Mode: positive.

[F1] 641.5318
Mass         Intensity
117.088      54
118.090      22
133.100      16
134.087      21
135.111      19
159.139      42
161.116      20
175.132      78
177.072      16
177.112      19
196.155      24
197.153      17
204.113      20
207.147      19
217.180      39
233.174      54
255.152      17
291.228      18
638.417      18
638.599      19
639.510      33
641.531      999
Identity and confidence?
Small ions: 159.139 C9H19O2+, 135.111 C5H15N2O2+. Eluted at 413 s.

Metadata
Organism: Homo sapiens
MS platform: maXis
Sample: clinical group: healthy; material: skin
Data set: DrugMetabolism
